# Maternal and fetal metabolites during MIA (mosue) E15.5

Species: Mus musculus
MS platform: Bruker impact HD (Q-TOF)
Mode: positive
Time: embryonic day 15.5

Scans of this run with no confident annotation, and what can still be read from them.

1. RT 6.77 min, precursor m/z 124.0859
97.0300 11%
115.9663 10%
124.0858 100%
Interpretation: Tentative composition C6H10N3+. This scan alone may not settle the call.

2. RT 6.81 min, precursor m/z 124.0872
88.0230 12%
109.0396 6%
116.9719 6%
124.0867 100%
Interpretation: Tentative composition C6H10N3+. This scan alone may not settle the call.

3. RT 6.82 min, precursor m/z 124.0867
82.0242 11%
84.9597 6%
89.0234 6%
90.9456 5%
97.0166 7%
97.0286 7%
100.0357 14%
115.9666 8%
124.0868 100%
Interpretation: C6H10N3+; most likely C6H9N3 as [M+H]+. No structure assigned.

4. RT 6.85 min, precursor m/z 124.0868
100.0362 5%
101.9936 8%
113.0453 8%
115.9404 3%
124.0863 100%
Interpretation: C6H10N3+; most likely C6H9N3 as [M+H]+. No structure assigned.

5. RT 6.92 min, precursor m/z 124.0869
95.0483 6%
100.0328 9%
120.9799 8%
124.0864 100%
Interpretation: Tentative composition C6H10N3+.

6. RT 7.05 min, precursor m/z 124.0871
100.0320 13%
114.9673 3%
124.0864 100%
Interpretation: Tentative composition C6H10N3+. This scan alone may not settle the call.

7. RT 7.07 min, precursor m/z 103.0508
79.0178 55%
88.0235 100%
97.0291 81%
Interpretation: Tentative composition C3H7N2O2+. Some main peaks are unassigned, so the spectrum may be mixed.

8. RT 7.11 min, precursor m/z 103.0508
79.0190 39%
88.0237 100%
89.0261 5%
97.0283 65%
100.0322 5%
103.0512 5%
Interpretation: Tentative composition C3H7N2O2+. This scan alone may not settle the call. Some main peaks are unassigned, so the spectrum may be mixed.
